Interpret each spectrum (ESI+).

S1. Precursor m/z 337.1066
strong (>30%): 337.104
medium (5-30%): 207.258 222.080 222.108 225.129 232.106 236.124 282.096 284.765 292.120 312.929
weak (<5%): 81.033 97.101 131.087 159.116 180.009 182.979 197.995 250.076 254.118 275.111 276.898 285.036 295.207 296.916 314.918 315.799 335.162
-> Ion formula probably C18H18NaO5+. A better scan would help confirm this. Retention time: 3.9 min.

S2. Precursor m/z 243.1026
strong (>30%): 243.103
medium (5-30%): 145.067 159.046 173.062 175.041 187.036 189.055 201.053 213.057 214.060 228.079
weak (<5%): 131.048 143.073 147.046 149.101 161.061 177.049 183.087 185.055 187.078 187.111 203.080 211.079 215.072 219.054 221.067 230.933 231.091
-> The ion is C15H15O3+. Retention time: 4.0 min.

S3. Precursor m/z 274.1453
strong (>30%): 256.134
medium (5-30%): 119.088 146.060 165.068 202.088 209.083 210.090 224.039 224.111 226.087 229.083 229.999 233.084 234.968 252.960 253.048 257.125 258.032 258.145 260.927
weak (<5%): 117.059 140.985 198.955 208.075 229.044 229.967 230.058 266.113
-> Likely formula C16H19NO3 ([M+H]+, ion C16H20NO3+). Estimated probability 0.82. Retention time: 4.1 min.
Fragment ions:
- 146.060 = C9H8NO+ (C7H12O2 lost)
- 202.088 = C12H12NO2+ (C4H8O lost)
- 208.075 = C14H10NO+ (C2H10O2 lost)
- 210.090 = C14H12NO+ (C2H8O2 lost)
- 226.087 = C14H12NO2+ (C2H8O lost)
- 256.134 = C16H18NO2+ (H2O lost)

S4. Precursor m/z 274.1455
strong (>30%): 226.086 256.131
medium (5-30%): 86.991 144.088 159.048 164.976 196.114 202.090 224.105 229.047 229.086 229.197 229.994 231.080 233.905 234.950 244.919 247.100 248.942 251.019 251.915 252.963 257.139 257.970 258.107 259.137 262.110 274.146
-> The ion is C16H20NO3+. A better scan would help confirm this. Some main peaks are unassigned, so the spectrum may be mixed. Retention time: 4.1 min.

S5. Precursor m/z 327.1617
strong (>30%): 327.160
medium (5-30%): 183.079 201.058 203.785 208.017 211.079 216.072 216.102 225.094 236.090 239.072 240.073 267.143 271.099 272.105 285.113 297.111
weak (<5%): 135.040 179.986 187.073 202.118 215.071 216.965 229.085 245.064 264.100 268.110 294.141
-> Ion formula probably C20H23O4+. A better scan would help confirm this. Retention time: 3.9 min.

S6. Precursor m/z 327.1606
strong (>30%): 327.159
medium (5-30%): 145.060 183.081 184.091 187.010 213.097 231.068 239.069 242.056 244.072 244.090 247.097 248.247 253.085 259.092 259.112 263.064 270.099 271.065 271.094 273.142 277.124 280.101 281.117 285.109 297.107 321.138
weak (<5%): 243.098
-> Ion formula probably C20H23O4+. A better scan would help confirm this. Retention time: 4.0 min.

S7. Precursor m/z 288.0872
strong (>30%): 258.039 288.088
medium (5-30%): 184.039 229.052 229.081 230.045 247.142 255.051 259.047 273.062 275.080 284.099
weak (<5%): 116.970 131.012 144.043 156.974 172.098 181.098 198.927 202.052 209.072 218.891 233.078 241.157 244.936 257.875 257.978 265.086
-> Likely formula C15H13NO5 ([M+H]+, ion C15H14NO5+). Estimated probability 0.75. Retention time: 4.1 min.
Chance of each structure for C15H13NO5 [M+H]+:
- methyl 4,9-dimethoxyfuro[2,3-g]isoquinoline-2-carboxylate, COC(=O)c1cc2c(OC)c3cnccc3c(OC)c2o1: 5%
- methyl 4,9-dimethoxyfuro[3,2-g]quinoline-2-carboxylate, COC(=O)c1cc2c(OC)c3cccnc3c(OC)c2o1: 4%
- methyl 4,9-dimethoxyfuro[2,3-g]quinoline-2-carboxylate, COC(=O)c1cc2c(OC)c3ncccc3c(OC)c2o1: 3%
- not listed: 88%
Fragment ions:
- 184.039 = C11H6NO2+ (C4H8O3 lost)
- 202.052 = C11H8NO3+ (C4H6O2 lost)
- 229.052 = C13H9O4+ (C2H5NO lost)
- 230.045 = C12H8NO4+ (C3H6O lost)
- 258.039 = C13H8NO5+ (C2H6 lost)
- 288.088 = C15H14NO5+ precursor

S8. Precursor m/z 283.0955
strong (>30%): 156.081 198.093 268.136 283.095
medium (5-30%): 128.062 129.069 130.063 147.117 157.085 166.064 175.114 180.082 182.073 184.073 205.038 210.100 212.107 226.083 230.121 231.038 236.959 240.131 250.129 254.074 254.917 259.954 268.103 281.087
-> Ion formula probably C15H16NaO4+. Another ion of the same compound would help confirm this. Some main peaks are unassigned, so the spectrum may be mixed. Retention time: 4.0 min.

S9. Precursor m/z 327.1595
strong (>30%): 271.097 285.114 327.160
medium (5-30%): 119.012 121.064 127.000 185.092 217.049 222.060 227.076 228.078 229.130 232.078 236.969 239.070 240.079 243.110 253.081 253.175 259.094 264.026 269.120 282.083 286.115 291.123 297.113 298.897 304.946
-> Likely formula C20H22O4 ([M+H]+, ion C20H23O4+). Retention time: 4.0 min.

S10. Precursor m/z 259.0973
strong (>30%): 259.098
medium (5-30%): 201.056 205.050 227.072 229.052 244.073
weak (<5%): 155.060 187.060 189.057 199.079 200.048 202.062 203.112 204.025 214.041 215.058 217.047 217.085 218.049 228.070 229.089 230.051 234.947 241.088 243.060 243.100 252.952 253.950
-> Likely formula C15H14O4 ([M+H]+, ion C15H15O4+). Estimated probability 0.77. Retention time: 4.0 min.
Fragment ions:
- 201.056 = C12H9O3+ (C3H6O lost)
- 205.050 = C11H9O4+ (C4H6 lost)
- 217.085 = C13H13O3+ (C2H2O lost)
- 227.072 = C14H11O3+ (CH4O lost)
- 229.052 = C13H9O4+ (C2H6 lost)
- 229.089 = C14H13O3+ (CH2O lost)
- 241.088 = C15H13O3+ (H2O lost)
- 259.098 = C15H15O4+ precursor

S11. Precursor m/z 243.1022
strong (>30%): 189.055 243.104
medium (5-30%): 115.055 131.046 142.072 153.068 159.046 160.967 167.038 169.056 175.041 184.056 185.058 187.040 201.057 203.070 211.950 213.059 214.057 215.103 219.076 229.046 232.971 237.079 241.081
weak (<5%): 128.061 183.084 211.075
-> Likely formula C15H14O3 ([M+H]+, ion C15H15O3+). Retention time: 4.0 min.

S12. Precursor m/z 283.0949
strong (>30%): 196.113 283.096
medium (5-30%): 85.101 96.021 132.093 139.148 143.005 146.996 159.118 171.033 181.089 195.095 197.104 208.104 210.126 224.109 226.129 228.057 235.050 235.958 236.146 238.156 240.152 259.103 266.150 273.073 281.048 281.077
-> The ion is C15H16NaO4+. Another ion of the same compound would help confirm this. Some main peaks are unassigned, so the spectrum may be mixed. Retention time: 4.0 min.

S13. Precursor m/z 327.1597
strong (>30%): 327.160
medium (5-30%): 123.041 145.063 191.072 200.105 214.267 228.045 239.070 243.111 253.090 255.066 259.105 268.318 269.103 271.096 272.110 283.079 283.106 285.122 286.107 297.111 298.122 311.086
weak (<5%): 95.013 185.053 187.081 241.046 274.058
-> Ion formula probably C20H23O4+. Retention time: 4.0 min.

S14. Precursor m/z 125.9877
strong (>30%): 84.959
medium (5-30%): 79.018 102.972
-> Reads as inorganic or metal-containing ion. A better scan would help confirm this. Estimated probability 0.61. Retention time: 4.1 min.

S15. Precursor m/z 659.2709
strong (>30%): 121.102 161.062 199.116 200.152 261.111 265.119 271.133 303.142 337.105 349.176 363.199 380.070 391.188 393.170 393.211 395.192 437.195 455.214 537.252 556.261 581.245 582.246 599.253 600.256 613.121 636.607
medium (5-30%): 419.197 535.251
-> Mass differences fit C2H4O2 to 599.253. Small ions: 121.102 C9H13+. Retention time: 4.2 min.

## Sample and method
Organism: Citrus sinensis
MS platform: maXis 4G
Preparation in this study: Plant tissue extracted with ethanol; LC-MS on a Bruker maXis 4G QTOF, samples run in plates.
Strain: Hamlin
Material: Roots
Genotype: rootstock: Swingle
Hlb disease rating: 3
Dataset: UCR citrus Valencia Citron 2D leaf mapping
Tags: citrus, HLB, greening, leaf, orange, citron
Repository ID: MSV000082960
